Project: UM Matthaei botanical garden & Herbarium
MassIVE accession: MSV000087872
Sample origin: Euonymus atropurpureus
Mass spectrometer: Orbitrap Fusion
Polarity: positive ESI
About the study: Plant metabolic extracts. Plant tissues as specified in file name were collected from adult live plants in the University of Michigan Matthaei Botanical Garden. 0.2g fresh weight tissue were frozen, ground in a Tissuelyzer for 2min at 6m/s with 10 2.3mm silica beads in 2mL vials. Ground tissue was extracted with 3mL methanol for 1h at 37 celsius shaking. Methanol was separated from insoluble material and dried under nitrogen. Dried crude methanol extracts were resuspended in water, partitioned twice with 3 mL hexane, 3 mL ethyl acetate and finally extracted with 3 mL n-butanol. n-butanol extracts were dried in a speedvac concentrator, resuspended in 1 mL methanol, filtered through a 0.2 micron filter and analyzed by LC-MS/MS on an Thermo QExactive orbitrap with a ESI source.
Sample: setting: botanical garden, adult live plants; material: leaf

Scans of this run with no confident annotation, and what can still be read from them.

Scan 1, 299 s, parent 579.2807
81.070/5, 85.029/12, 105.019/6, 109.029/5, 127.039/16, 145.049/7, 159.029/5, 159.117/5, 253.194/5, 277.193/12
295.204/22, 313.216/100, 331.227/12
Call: C30H43O11+; most likely C30H42O11 as [M+H]+. No structure assigned. Likely class: Steroids and steroid derivatives.
Annotated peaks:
- 81.070 = C6H9+
- 85.029 = C4H5O2+
- 105.019 = C3H5O4+
- 109.029 = C6H5O2+
- 127.039 = C6H7O3+
- 145.049 = C6H9O4+
- 159.029 = C6H7O5+
- 159.117 = C12H15+
- 253.194 = C19H25+
- 313.216 = C21H29O2+
- 331.227 = C21H31O3+

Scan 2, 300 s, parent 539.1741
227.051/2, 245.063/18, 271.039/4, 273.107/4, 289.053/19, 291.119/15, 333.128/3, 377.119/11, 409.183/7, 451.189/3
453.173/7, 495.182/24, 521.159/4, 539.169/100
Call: Losses from the precursor: C3H2O3 to 453.173. No formula scored well. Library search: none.

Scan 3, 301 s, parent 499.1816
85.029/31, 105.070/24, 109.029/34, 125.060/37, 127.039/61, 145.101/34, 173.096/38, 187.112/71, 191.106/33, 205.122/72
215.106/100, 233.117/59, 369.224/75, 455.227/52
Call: Ion formula probably C23H31O12+.
Annotated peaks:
- 85.029 = C4H5O2+
- 105.070 = C8H9+
- 109.029 = C6H5O2+
- 125.060 = C7H9O2+
- 127.039 = C6H7O3+
- 145.101 = C11H13+
- 173.096 = C12H13O+
- 187.112 = C13H15O+
- 191.106 = C12H15O2+
- 205.122 = C13H17O2+
- 215.106 = C14H15O2+
- 233.117 = C14H17O3+

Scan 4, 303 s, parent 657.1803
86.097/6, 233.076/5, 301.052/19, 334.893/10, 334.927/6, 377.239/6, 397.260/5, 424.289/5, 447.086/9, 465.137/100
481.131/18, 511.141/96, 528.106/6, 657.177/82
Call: Ion formula probably C30H34NaO15+. Another ion of the same compound would help confirm this.
Annotated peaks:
- 301.052 = C10H14NaO9+
- 465.137 = C20H26NaO11+
- 511.141 = C21H28NaO13+
- 657.177 = C30H34NaO15+ precursor

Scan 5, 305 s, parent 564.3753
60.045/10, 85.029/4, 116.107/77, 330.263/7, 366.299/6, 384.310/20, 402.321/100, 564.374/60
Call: Formula candidates: C28H54NO10+ 0.80. If right, neutral C28H53NO10, [M+H]+. Under C28H54NO10+: main product ions: 402.321 C22H44NO5+, 384.310 C22H42NO4+, 366.299 C22H40NO3+, 330.263 C18H36NO4+, 116.107 C6H14NO+, 85.029 C4H5O2+, 60.045 C2H6NO+. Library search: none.

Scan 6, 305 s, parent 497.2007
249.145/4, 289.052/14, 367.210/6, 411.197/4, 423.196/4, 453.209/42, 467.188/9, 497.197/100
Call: Ion formula probably C22H34NaO11+. Another ion of the same compound would help confirm this.
Annotated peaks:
- 249.145 = C13H22NaO3+
- 289.052 = C9H14NaO9+
- 453.209 = C21H34NaO9+ loss of CO2
- 467.188 = C21H32NaO10+ loss of CH2O
- 497.197 = C22H34NaO11+ precursor

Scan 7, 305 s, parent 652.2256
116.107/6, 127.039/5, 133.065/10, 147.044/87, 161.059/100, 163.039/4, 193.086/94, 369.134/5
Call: Low-mass fragments fit 116.107 C6H14NO+. Formula candidates: C30H38NO15+ 0.44. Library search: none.

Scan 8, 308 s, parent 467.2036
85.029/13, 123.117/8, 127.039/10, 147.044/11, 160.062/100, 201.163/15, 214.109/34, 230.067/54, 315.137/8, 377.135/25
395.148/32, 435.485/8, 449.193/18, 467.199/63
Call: Losses from the precursor: H2O to 449.193. Low-mass fragments fit 123.117 C9H15+, 85.029 C4H5O2+. No formula scored well. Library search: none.

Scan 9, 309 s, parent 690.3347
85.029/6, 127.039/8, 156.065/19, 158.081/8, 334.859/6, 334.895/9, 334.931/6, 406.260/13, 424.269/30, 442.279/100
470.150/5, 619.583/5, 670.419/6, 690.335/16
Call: Ion formula probably C32H52NO15+. This scan alone may not settle the call.
Annotated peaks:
- 85.029 = C4H5O2+
- 127.039 = C6H7O3+
- 156.065 = C7H10NO3+
- 158.081 = C7H12NO3+
- 406.260 = C23H36NO5+
- 424.269 = C23H38NO6+
- 442.279 = C23H40NO7+
- 470.150 = C17H28NO14+
- 690.335 = C32H52NO15+ precursor

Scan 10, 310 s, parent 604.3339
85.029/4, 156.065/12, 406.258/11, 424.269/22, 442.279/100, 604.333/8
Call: Ion formula probably C29H50NO12+. Another ion of the same compound would help confirm this.
Annotated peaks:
- 85.029 = C4H5O2+
- 156.065 = C7H10NO3+
- 406.258 = C23H36NO5+
- 424.269 = C23H38NO6+
- 442.279 = C23H40NO7+
- 604.333 = C29H50NO12+ precursor

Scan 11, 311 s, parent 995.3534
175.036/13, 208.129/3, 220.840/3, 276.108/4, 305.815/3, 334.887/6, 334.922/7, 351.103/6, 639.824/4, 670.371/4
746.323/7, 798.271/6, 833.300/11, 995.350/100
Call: C48H60NaO21+; most likely C48H60O21 as [M+Na]+. No structure assigned. This scan alone may not settle the call.
Annotated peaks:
- 175.036 = C8H8NaO3+
- 334.922 = CH3O20+
- 351.103 = C24H15O3+
- 833.300 = C42H50NaO16+
- 995.350 = C48H60NaO21+ precursor

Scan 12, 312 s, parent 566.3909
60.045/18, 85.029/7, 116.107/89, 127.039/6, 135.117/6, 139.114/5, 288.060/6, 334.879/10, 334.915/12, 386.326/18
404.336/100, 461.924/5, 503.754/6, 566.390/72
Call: C28H56NO10+; most likely C28H55NO10 as [M+H]+. No structure assigned. This scan alone may not settle the call.
Annotated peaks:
- 60.045 = C2H6NO+
- 85.029 = C4H5O2+
- 116.107 = C6H14NO+
- 127.039 = C6H7O3+
- 135.117 = C10H15+
- 386.326 = C22H44NO4+
- 404.336 = C22H46NO5+
- 566.390 = C28H56NO10+ precursor

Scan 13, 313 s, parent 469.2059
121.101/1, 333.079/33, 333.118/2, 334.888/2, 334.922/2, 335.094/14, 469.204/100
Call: C21H34NaO10+; most likely C21H34O10 as [M+Na]+. No structure assigned. This scan alone may not settle the call.
Ranked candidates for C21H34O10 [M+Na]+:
- CC1(C)C2CC=C(COC3OC(COC4OC(CO)C(O)C4O)C(O)C(O)C3O)C1C2 (8%)
- CC1(C)C2CC=C(COC3OC(COC4OCC(O)C(O)C4O)C(O)C(O)C3O)C1C2 (6%)
- something else (86%)
Annotated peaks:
- 121.101 = C9H13+
- 333.079 = C11H18NaO10+
- 333.118 = C14H21O9+
- 335.094 = C11H20NaO10+
- 469.204 = C21H34NaO10+ precursor

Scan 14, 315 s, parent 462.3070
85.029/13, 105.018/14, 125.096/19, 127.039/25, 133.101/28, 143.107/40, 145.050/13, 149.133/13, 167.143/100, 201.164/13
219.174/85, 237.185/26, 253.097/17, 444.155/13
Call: C23H44NO8+; most likely C23H40O8 as [M+NH4]+. No structure assigned.
Annotated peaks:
- 85.029 = C4H5O2+
- 105.018 = C3H5O4+
- 125.096 = C8H13O+
- 127.039 = C6H7O3+
- 133.101 = C10H13+
- 143.107 = C8H15O2+
- 145.050 = C6H9O4+
- 149.133 = C11H17+
- 167.143 = C11H19O+
- 201.164 = C15H21+
- 219.174 = C15H23O+
- 237.185 = C15H25O2+

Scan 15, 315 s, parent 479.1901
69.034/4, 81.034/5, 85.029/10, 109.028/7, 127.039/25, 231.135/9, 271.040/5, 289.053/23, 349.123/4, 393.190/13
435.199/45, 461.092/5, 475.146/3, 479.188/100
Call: C22H32NaO10+; most likely C22H32O10 as [M+Na]+. No structure assigned. This scan alone may not settle the call.
Ranked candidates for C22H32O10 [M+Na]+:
- CC1=CC(=O)CC(C)(C)C1C=CC(C)OC1OC(COC(=O)CC(=O)O)C(O)C(O)C1O (in silico) (14%)
- something else (86%)
Annotated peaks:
- 69.034 = C4H5O+
- 81.034 = C5H5O+
- 85.029 = C4H5O2+
- 109.028 = C6H5O2+
- 127.039 = C6H7O3+
- 231.135 = C13H20NaO2+
- 289.053 = C9H14NaO9+
- 435.199 = C21H32NaO8+ loss of CO2
- 479.188 = C22H32NaO10+ precursor
